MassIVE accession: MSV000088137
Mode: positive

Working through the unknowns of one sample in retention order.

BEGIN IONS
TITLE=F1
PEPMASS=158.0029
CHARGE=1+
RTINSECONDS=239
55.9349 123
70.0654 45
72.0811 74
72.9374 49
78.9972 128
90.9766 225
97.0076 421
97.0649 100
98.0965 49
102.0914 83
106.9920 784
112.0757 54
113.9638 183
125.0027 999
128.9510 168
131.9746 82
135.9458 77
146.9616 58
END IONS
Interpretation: Unknown.

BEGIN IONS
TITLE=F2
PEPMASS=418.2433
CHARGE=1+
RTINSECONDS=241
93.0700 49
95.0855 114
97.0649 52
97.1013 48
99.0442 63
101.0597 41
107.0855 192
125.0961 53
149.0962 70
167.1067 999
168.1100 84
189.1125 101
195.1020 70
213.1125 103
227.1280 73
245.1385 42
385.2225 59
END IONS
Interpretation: Assigned ions: 227.1280 C12H19O4+, 213.1125 C11H17O4+, 189.1125 C9H17O4+, 167.1067 C10H15O2+, 107.0855 C8H11+, 95.0855 C7H11+. Likely formula C20H32O8 ([M+NH4]+, ion C20H36NO8+).

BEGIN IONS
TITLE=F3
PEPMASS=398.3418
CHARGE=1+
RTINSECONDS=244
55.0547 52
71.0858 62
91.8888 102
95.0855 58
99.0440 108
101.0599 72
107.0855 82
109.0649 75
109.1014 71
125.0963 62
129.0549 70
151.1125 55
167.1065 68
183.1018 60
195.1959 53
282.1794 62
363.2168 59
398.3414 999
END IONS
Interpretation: Tentative composition C27H44NO+. This scan alone may not settle the call.

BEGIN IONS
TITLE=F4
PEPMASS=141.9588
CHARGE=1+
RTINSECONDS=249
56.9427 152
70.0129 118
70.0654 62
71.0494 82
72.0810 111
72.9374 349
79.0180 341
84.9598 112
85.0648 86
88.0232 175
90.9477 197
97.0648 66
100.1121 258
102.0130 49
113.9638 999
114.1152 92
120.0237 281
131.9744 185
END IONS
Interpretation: Reads as iron adduct ion (FeC3H4NO2+).

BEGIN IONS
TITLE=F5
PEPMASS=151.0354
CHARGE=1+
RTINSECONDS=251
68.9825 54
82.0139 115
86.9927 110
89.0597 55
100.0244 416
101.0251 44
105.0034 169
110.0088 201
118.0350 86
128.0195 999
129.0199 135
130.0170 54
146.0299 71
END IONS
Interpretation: Reads as magnesium adduct ion (MgC5H7N2O2+).

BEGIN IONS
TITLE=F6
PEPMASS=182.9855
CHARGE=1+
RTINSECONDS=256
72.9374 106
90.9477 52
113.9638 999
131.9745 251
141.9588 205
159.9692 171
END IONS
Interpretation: Reads as inorganic or metal-containing ion.

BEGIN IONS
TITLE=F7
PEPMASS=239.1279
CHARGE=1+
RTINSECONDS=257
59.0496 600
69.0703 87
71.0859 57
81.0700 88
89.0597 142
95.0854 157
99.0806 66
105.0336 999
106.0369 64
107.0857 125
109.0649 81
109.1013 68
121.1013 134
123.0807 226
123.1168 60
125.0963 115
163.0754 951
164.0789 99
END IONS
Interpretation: Precursor loses C5H8O4 to 107.0857. Likely formula C13H18O4 ([M+H]+, ion C13H19O4+). Class: Benzene and substituted derivatives. This scan alone may not settle the call.

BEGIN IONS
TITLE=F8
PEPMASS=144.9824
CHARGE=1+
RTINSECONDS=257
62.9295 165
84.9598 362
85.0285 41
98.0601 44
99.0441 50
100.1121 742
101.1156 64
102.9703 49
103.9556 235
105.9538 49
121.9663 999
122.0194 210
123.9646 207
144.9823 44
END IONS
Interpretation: Reads as inorganic or metal-containing ion. This scan alone may not settle the call.

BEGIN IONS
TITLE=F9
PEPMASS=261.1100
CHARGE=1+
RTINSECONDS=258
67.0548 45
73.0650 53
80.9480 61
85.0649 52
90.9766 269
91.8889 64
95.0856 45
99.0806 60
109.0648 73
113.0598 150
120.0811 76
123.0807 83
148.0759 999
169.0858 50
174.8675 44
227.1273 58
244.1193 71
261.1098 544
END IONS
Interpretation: Tentative composition C13H18NaO4+. Another ion of the same compound would help confirm this. Some main peaks are unassigned, so the spectrum may be mixed.

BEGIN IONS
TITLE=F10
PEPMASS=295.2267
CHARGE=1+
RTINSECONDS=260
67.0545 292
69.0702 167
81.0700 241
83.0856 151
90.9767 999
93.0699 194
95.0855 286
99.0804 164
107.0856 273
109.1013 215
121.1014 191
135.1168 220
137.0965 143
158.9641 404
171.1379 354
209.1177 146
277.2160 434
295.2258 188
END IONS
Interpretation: Precursor loses H2O to 277.2160. Fragment formulas: 277.2160 C18H29O2+, 171.1379 C10H19O2+, 107.0856 C8H11+, 95.0855 C7H11+, 81.0700 C6H9+, 67.0545 C5H7+. The ion is C18H31O3+.

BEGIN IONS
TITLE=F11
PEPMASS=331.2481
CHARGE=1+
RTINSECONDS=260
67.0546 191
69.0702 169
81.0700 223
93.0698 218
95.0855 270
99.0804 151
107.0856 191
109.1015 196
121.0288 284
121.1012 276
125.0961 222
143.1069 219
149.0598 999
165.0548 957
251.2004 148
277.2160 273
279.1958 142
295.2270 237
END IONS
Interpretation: Precursor loses 2 H2O to 295.2270, 3 H2O to 277.2160. Main product ions: 295.2270 C18H31O3+, 277.2160 C18H29O2+, 149.0598 C9H9O2+, 121.1012 C9H13+, 121.0288 C7H5O2+, 95.0855 C7H11+. Likely formula C18H34O5 ([M+H]+, ion C18H35O5+).

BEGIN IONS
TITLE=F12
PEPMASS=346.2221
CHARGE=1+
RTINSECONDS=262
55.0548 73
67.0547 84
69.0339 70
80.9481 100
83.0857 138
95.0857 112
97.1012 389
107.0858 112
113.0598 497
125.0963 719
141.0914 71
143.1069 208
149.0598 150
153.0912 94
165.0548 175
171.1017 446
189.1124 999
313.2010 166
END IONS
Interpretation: Assigned ions: 189.1124 C9H17O4+, 171.1017 C9H15O3+, 143.1069 C8H15O2+, 125.0963 C8H13O+, 113.0598 C6H9O2+, 97.1012 C7H13+. Likely formula C17H28O6 ([M+NH4]+, ion C17H32NO6+).

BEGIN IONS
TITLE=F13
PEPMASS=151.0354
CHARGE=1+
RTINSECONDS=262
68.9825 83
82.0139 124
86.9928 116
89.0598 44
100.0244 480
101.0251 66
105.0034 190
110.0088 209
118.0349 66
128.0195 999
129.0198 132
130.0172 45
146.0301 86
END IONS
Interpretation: Reads as magnesium adduct ion (MgC5H7N2O2+).

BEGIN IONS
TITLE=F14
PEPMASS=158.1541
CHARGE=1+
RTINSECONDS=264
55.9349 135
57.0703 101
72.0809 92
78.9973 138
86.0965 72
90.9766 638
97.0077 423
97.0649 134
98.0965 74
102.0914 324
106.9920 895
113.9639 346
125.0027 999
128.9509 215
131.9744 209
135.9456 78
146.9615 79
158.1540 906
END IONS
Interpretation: Precursor loses C4H8 to 102.0914. Peaks explained: 102.0914 C5H12NO+, 72.0809 C4H10N+, 57.0703 C4H9+. Tentative composition C9H20NO+. Some main peaks are unassigned, so the spectrum may be mixed.

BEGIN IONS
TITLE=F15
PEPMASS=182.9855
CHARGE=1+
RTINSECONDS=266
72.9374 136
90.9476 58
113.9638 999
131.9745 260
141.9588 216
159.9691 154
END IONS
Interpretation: Reads as inorganic or metal-containing ion.
